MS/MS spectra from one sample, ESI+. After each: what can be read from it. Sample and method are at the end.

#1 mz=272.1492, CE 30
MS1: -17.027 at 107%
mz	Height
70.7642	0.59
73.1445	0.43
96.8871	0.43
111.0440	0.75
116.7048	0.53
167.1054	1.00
Composition C13H22NO5+; not identified further. A better scan would help confirm this. Some main peaks are unassigned, so the spectrum may be mixed. It comes off at 5.1 min.

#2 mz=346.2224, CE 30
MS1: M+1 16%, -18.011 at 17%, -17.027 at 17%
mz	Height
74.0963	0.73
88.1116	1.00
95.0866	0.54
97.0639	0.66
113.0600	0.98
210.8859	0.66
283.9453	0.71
Best ion formula, uncertain: C17H32NO6+. Estimated probability 0.79. It comes off at 5.1 min.
Peak assignments: m/z 74.0963 C4H12N+; m/z 88.1116 C5H14N+; m/z 97.0639 C6H9O+; m/z 113.0600 C6H9O2+

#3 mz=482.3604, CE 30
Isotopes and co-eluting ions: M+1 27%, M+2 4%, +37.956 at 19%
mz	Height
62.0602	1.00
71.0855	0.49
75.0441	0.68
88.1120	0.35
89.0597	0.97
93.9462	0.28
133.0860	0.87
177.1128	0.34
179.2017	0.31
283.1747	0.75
Best ion formula, uncertain: C24H53NO6P+. Estimated probability 0.54. It comes off at 5.1 min.
Peak assignments: m/z 62.0602 C2H8NO+; m/z 71.0855 C5H11+; m/z 75.0441 C3H7O2+; m/z 88.1120 C5H14N+

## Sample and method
Acquired on: Thermo Orbitrap ID-X Tribrid
Method: positive mode lipidomics, C18
Run type: pooled QC
Sample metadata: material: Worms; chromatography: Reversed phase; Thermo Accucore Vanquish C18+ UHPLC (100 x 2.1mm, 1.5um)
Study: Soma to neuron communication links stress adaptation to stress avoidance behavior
